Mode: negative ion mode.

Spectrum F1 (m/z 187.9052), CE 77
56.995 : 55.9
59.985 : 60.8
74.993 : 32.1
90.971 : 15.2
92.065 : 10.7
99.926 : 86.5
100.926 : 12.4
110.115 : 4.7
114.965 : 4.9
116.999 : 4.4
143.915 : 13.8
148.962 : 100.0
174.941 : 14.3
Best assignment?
Likely inorganic or metal-containing ion. tR 21.6 min.

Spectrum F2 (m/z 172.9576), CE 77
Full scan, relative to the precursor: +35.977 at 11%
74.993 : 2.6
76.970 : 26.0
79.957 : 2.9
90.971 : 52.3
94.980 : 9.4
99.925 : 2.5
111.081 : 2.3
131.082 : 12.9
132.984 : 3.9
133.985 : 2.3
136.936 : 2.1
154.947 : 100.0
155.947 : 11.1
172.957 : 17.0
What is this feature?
Losses from the precursor: H2O to 154.947. tR 21.6 min.

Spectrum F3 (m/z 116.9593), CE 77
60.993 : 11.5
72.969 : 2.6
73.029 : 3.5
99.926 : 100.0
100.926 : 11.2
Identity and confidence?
Likely inorganic or metal-containing ion. The spectrum may be mixed. tR 21.8 min.

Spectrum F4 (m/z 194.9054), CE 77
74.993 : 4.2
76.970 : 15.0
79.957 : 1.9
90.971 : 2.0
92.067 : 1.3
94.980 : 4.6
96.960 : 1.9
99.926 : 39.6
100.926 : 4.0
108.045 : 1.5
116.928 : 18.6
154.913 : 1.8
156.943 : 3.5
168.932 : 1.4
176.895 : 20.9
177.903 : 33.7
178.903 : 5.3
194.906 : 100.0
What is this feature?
Likely inorganic or metal-containing ion. tR 21.8 min.

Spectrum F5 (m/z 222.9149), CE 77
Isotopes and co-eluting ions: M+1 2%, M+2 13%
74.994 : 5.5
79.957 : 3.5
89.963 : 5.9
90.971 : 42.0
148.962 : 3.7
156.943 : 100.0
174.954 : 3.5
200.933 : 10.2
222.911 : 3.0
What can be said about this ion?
Likely inorganic or metal-containing ion. tR 21.8 min.

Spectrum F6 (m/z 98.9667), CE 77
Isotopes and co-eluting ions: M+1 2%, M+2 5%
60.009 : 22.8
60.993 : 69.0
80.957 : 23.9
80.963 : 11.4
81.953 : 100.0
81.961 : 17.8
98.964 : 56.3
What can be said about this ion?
Likely inorganic or metal-containing ion. tR 21.8 min.

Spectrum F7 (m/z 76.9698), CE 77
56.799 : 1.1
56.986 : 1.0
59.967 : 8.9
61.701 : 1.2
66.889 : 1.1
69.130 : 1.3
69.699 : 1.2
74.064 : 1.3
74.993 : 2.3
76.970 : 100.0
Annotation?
Likely inorganic or metal-containing ion. tR 21.8 min.

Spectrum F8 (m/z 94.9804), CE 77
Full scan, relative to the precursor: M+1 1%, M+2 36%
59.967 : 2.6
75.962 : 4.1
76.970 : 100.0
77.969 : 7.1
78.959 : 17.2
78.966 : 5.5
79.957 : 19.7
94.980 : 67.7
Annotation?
Likely inorganic or metal-containing ion. tR 21.9 min.

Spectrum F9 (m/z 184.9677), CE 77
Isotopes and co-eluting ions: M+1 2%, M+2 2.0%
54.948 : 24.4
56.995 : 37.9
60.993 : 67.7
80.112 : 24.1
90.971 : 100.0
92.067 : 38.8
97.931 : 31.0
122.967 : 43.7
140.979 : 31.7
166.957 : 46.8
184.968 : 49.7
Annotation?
Likely inorganic or metal-containing ion. tR 21.9 min.

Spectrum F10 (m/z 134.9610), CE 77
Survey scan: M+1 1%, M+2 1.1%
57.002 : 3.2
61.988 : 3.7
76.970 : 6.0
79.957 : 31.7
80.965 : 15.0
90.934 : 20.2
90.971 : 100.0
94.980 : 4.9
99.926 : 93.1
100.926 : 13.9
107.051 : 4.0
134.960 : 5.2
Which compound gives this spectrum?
Likely inorganic or metal-containing ion. tR 21.9 min.

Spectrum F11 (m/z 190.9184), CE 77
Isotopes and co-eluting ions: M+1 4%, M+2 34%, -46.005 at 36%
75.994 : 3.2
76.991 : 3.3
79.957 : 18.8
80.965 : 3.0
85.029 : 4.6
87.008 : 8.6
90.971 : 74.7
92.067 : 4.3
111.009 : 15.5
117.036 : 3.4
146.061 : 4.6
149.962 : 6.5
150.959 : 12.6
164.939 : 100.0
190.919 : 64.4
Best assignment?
Likely inorganic or metal-containing ion. tR 21.9 min.

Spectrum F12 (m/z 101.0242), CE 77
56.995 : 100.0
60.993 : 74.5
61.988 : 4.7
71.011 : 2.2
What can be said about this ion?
Tentative composition C4H5O3-. This spectrum alone may not be enough to confirm it. Some main peaks are unassigned, so the spectrum may be mixed. The spectrum may be mixed. tR 22.0 min.

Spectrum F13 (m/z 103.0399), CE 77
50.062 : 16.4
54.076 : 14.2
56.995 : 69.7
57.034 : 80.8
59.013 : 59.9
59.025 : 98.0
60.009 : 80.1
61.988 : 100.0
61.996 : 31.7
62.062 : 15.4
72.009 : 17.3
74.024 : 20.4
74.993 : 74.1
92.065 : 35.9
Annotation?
The ion is C4H7O3-. Some main peaks are unassigned, so the spectrum may be mixed. The spectrum may be mixed. tR 22.0 min.

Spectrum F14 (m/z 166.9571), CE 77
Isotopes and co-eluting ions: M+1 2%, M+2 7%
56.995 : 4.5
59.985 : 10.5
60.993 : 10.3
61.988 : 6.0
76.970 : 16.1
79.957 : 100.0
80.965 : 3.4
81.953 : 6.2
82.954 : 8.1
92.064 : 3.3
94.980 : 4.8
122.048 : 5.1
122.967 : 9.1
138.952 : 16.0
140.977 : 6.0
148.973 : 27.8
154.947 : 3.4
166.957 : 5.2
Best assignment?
Likely inorganic or metal-containing ion. tR 22.0 min.

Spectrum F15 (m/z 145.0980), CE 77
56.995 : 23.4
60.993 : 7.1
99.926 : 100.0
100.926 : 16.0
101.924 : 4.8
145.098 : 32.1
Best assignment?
Likely formula C6H14N2O2 ([M-H]-, ion C6H13N2O2-). Some main peaks are unassigned, so the spectrum may be mixed. The spectrum may be mixed. tR 22.0 min.

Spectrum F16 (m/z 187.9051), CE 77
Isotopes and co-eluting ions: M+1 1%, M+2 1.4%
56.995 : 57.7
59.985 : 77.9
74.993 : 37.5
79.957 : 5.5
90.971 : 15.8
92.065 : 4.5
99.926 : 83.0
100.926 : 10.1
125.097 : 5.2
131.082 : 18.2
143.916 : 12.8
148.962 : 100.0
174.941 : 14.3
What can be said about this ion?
Likely inorganic or metal-containing ion. tR 22.0 min.

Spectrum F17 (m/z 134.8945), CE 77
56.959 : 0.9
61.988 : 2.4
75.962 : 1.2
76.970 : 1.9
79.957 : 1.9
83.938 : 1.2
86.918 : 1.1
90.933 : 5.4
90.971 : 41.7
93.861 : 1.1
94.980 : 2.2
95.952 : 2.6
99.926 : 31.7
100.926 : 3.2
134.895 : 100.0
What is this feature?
Likely inorganic or metal-containing ion. The spectrum may be mixed. tR 22.0 min.

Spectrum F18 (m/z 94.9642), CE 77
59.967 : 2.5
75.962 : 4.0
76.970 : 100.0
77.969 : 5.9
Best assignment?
Likely inorganic or metal-containing ion. The spectrum may be mixed. tR 22.0 min.

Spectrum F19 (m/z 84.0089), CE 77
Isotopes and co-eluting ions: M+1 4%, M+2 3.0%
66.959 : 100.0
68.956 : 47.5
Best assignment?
Tentative composition C3H2NO2-. tR 22.1 min.

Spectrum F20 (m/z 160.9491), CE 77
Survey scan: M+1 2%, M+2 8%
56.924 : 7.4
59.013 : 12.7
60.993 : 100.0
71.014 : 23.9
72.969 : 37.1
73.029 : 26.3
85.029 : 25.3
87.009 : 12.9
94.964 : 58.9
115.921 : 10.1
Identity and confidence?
Not annotated. tR 22.1 min.

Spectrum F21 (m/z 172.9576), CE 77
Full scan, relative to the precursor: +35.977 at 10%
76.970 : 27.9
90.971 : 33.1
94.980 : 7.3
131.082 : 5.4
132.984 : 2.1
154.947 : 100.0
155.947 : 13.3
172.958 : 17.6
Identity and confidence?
Likely inorganic or metal-containing ion. tR 22.1 min.

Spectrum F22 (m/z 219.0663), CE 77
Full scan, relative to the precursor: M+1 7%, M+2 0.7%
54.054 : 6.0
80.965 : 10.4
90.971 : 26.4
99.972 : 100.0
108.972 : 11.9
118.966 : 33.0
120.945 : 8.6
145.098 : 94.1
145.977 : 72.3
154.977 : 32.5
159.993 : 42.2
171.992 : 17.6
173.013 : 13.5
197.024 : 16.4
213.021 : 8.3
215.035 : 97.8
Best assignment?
Losses from the precursor: C3H9N to 159.993. Fragments with one fitting formula: 145.098 C6H13N2O2-. tR 22.1 min.

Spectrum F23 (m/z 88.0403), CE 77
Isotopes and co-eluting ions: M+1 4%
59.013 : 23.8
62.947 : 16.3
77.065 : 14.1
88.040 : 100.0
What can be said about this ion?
Likely formula C3H7NO2 ([M-H]-, ion C3H6NO2-). tR 22.2 min.

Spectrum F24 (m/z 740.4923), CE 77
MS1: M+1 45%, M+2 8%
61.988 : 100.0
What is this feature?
Candidate ion formulas, none certain: C40H70NO11- 0.24. tR 22.3 min.

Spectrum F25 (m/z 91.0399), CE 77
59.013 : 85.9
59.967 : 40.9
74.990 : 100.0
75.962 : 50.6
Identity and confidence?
Likely formula C3H8O3 ([M-H]-, ion C3H7O3-). The spectrum may be mixed. tR 22.3 min.

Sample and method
Organism listed for the study: Mus musculus
Mass spectrometer: Thermo Q Exactive Orbitrap
Study design: Germ-free NOD mice were colonized with stool microbiota from human trial participants who did or did not respond to short-chain fatty acid biotherapy. Stool metabolomes of the pups were compared between mice receiving responder and non-responder microbiota.
Sample: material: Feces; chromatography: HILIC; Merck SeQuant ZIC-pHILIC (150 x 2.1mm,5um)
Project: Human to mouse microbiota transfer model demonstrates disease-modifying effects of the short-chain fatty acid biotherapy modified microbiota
